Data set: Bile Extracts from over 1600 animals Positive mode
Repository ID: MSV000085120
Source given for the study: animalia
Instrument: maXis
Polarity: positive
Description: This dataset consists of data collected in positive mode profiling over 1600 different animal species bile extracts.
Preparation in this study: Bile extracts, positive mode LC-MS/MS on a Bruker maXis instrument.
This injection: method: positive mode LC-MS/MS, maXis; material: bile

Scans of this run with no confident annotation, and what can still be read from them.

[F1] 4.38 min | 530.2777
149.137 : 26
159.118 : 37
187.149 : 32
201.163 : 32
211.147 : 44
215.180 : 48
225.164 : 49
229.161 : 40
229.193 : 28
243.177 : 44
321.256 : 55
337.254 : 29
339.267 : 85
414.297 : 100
Assigned ions: 339.267 C24H35O+, 321.256 C24H33+. [M+H]+ of C26H43NO8S; best candidate, uncertain: glycodeoxycholic acid 3-sulfate, CC(CCC(=O)NCC(=O)O)C1CCC2C3CCC4CC(OS(=O)(=O)O)CCC4(C)C3CC(O)C12C. Class: Steroids and steroid derivatives. Confidence 0.54.
Possible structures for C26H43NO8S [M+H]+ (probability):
- glycodeoxycholic acid 3-sulfate, CC(CCC(=O)NCC(=O)O)C1CCC2C3CCC4CC(OS(=O)(=O)O)CCC4(C)C3CC(O)C12C, p=54%
- CC(CCC(=O)NCC(=O)O)C1CCC2C3C(O)CC4CC(OS(=O)(=O)O)CCC4(C)C3CCC12C, p=9%
- glycochenodeoxycholic acid 7-sulfate, CC(CCC(=O)NCC(=O)O)C1CCC2C3C(OS(=O)(=O)O)CC4CC(O)CCC4(C)C3CCC12C, p=5%
- something else, p=32%

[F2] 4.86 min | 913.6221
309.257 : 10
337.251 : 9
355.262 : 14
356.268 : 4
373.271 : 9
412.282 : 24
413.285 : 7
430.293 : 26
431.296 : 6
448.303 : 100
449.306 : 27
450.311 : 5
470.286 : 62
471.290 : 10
Tentative composition C52H85N2O11+. A better scan would help confirm this. Confidence 0.68.
Possible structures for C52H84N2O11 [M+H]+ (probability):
- CC(CCC(=O)NCC(=O)OC1CCC2(C)C(C1)CC(O)C1C2CC(O)C2(C)C(C(C)CCC(=O)NCC(=O)O)CCC12)C1CCC2C3C(O)CC4CC(O)CCC4(C)C3CC(O)C12C, p=32%
- something else, p=68%

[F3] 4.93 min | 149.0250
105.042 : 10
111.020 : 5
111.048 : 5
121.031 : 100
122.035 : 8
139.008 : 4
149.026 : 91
Mass differences fit CO to 121.031. Formula candidates: C5H9O3S+ (score 0.20, explains 44%).

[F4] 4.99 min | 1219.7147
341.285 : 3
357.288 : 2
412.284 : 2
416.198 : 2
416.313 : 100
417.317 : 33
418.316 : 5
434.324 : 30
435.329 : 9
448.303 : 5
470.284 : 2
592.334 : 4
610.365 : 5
Tentative composition C64H108NaO20+. This ion alone may not settle the call. Confidence 0.84.

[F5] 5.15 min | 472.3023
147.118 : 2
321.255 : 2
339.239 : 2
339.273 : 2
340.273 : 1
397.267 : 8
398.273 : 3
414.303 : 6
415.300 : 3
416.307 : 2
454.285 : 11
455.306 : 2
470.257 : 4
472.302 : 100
Assigned ions: 339.273 C24H35O+, 147.118 C11H15+. Tentative composition C26H43NNaO5+.

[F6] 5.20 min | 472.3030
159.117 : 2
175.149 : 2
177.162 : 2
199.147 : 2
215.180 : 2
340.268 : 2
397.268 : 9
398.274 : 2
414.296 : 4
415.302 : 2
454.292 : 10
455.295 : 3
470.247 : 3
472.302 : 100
Mass differences fit H2O to 454.292. Tentatively glycodeoxycholic acid, CC(CCC(=O)NCC(=O)O)C1CCC2C3CCC4CC(O)CCC4(C)C3CC(O)C12C or a related isomer (C26H43NO5, [M+Na]+). Class: Steroids and steroid derivatives. Confidence 0.58.
Possible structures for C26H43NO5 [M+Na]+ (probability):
- glycodeoxycholic acid, CC(CCC(=O)NCC(=O)O)C1CCC2C3CCC4CC(O)CCC4(C)C3CC(O)C12C, p=23%
- Glycohyodeoxycholic acid, CC(CCC(=O)NCC(=O)O)C1CCC2C3CC(O)C4CC(O)CCC4(C)C3CCC12C, p=3%
- something else, p=74%

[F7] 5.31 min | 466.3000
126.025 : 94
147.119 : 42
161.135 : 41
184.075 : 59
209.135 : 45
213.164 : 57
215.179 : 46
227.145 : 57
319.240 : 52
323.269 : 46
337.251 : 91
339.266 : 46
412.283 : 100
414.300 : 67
No annotation.

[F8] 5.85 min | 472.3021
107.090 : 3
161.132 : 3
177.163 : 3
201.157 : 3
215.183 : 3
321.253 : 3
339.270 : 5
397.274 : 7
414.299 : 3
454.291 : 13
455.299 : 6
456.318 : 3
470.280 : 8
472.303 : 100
Mass differences fit H2O to 454.291, C2H5NO2 to 397.274. Tentatively Glycoursodeoxycholic acid, CC(CCC(=O)NCC(=O)O)C1CCC2C3C(O)CC4CC(O)CCC4(C)C3CCC12C or a related isomer (C26H43NO5, [M+Na]+). Class: Steroids and steroid derivatives. Confidence 0.58.
Possible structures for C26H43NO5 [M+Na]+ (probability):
- glycodeoxycholic acid, CC(CCC(=O)NCC(=O)O)C1CCC2C3CCC4CC(O)CCC4(C)C3CC(O)C12C, p=17%
- Glycohyodeoxycholic acid, CC(CCC(=O)NCC(=O)O)C1CCC2C3CC(O)C4CC(O)CCC4(C)C3CCC12C, p=4%
- Glycoursodeoxycholic acid, CC(CCC(=O)NCC(=O)O)C1CCC2C3C(O)CC4CC(O)CCC4(C)C3CCC12C, p=4%
- something else, p=75%

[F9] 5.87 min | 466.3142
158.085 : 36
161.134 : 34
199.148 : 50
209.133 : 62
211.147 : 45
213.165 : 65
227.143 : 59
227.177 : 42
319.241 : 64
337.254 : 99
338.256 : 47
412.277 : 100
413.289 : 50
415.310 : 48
Assigned ions: 337.254 C24H33O+, 213.165 C16H21+. Likely glycocholic acid, CC(CCC(=O)NCC(=O)O)C1CCC2C3C(O)CC4CC(O)CCC4(C)C3CC(O)C12C (C26H43NO6, [M+H]+). Class: Steroids and steroid derivatives. Confidence 0.81.
Possible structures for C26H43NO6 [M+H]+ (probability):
- glycocholic acid, CC(CCC(=O)NCC(=O)O)C1CCC2C3C(O)CC4CC(O)CCC4(C)C3CC(O)C12C, p=81%
- CC(CCC(=O)NCC(=O)O)C1CCC2C3(O)CCC4CC(O)CCC4(C)C3CC(O)C12C, p=5%
- something else, p=14%

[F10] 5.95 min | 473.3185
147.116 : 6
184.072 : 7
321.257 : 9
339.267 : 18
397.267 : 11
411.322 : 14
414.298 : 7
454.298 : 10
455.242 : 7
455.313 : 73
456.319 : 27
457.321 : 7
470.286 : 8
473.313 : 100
Mass differences fit H2O to 455.313. Formula candidates: C28H45N2O2S+ (score 0.13, explains 83%).

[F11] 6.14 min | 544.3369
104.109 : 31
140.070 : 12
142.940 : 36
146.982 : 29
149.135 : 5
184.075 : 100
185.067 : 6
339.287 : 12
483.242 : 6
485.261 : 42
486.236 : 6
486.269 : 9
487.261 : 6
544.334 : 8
Main product ions: 339.287 C21H39O3+, 140.070 C7H10NO2+, 104.109 C5H14NO+. A weak lead: LPC 20:4, C28H50NO7P, [M+H]+. Confidence 0.59.

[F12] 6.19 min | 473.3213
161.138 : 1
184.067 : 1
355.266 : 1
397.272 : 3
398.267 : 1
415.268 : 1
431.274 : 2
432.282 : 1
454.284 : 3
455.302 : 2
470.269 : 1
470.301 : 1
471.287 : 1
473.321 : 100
Mass differences fit C3H6 to 431.274. Tentative composition C27H46NaO5+. A better scan would help confirm this.

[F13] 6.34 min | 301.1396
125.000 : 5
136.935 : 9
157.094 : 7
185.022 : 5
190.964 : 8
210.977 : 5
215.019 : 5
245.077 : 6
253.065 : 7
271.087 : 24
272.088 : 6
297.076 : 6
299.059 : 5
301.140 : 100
Mass differences fit C4H8 to 245.077. Tentative composition C16H22NaO4+. A better scan would help confirm this.

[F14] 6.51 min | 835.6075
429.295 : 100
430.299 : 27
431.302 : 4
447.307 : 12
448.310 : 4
Tentative composition C50H84NaO8+. Class: Steroids and steroid derivatives. Confidence 0.69.

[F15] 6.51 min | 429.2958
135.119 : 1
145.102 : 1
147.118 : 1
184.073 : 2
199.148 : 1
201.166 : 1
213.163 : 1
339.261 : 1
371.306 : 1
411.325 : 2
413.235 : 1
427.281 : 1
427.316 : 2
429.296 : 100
Low-mass fragments fit 147.118 C11H15+, 145.102 C11H13+, 135.119 C10H15+.

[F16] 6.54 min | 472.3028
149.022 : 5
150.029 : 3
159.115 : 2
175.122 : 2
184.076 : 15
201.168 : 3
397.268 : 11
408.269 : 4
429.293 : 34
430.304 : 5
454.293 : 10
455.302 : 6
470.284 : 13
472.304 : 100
Mass differences fit H2O to 454.293. Formula candidates: C23H42N3O7+ (score 0.10, explains 87%).

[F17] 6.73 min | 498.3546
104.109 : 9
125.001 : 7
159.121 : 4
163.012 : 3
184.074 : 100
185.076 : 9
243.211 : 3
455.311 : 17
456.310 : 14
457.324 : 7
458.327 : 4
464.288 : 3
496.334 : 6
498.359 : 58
Mass differences fit C3H6 to 456.310. Fragments: 456.310 C21H47NO7P+, 455.311 C22H48O7P+, 184.074 C5H15NO4P+. Tentative composition C24H53NO7P+. Class: Glycerophospholipids. Confidence 0.54.

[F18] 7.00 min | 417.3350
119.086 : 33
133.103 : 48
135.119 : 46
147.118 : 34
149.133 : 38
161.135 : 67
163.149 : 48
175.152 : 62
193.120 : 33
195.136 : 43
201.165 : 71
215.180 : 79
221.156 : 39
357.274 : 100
The ion is C27H45O3+. Class: Steroids and steroid derivatives. A better scan would help confirm this. Confidence 0.98.

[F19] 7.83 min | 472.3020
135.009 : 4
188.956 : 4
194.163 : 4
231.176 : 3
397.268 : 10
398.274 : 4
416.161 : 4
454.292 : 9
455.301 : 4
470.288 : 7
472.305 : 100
Mass differences fit H2O to 454.292. Main product ions: 454.292 C26H41NNaO4+, 397.268 C24H38NaO3+, 231.176 C16H23O+. Likely glycodeoxycholic acid, CC(CCC(=O)NCC(=O)O)C1CCC2C3CCC4CC(O)CCC4(C)C3CC(O)C12C or a close isomer (C26H43NO5, [M+Na]+). Class: Steroids and steroid derivatives. Confidence 0.85.
Possible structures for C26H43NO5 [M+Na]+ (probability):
- glycodeoxycholic acid, CC(CCC(=O)NCC(=O)O)C1CCC2C3CCC4CC(O)CCC4(C)C3CC(O)C12C, p=31%
- Glycoursodeoxycholic acid, CC(CCC(=O)NCC(=O)O)C1CCC2C3C(O)CC4CC(O)CCC4(C)C3CCC12C, p=4%
- Glycohyodeoxycholic acid, CC(CCC(=O)NCC(=O)O)C1CCC2C3CC(O)C4CC(O)CCC4(C)C3CCC12C, p=4%
- something else, p=61%

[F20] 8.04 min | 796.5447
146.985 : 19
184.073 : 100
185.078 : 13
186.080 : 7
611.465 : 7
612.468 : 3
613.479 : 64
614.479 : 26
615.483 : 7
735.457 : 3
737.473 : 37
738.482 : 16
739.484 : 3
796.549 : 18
Mass differences fit C3H9N to 737.473. Tentative composition C42H80NNaO9P+. Confidence 0.64.

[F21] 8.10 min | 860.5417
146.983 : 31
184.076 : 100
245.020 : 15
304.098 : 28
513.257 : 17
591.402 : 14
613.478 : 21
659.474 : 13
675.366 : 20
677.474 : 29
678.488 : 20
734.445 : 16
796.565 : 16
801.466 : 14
Peaks explained: 801.466 C45H70O10P+, 734.445 C40H65NO9P+, 675.366 C37H56O9P+, 245.020 C9H10O6P+, 146.983 C4H4O4P+. A weak lead: PC 40:8;O3, C48H80NO11P, [M+H-H2O]+. Confidence 0.59.

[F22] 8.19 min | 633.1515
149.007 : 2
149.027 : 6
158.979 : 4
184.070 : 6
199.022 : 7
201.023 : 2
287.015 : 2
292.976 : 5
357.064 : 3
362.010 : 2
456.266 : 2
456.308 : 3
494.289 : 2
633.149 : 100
Reads as siloxane background ion. A better scan would help confirm this. Confidence 0.84.

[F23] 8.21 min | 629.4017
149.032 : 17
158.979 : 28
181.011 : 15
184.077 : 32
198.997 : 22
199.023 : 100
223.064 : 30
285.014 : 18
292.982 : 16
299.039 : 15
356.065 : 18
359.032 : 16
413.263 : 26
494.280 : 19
Tentative composition C35H58NaO8+. A better scan would help confirm this. Some main peaks are unassigned, so the spectrum may be mixed.

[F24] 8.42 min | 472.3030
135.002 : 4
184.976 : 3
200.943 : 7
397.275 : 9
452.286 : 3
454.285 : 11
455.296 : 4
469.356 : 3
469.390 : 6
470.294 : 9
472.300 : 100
Mass differences fit C2H5NO2 to 397.275. Tentative composition C26H43NNaO5+. A better scan would help confirm this.

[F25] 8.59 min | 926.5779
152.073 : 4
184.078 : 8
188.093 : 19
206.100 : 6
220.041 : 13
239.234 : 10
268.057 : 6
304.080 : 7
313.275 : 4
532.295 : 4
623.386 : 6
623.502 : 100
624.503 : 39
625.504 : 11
Tentative composition C49H85NO13P+. A better scan would help confirm this. Confidence 0.69.

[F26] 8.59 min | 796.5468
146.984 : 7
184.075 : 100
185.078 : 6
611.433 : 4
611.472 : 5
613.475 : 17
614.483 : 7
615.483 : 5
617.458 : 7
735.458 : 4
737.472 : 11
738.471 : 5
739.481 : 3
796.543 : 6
Fragments: 738.471 C38H70NNaO9P+, 737.472 C39H71NaO9P+. Tentative composition C42H80NNaO9P+. Confidence 0.64.

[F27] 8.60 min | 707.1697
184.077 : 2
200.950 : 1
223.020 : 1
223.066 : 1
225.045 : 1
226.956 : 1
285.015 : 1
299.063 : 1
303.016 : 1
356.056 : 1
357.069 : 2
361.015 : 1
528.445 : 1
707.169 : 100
Reads as siloxane background ion. A better scan would help confirm this. Confidence 0.93.

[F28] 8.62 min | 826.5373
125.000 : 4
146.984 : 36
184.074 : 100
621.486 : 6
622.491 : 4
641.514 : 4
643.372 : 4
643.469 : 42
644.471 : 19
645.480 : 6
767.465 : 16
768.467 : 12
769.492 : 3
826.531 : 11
Mass differences fit C3H9N to 767.465. A weak lead: PC 40:9;O, C48H78NO9P, [M+H-H2O]+. A better scan would help confirm this. Confidence 0.55.

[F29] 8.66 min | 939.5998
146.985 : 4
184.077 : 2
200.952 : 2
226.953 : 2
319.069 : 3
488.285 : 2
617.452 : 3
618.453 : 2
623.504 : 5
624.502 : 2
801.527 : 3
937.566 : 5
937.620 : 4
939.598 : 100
A weak lead: PI 42:6, C51H87O13P, [M+H]+. A better scan would help confirm this. Confidence 0.66.
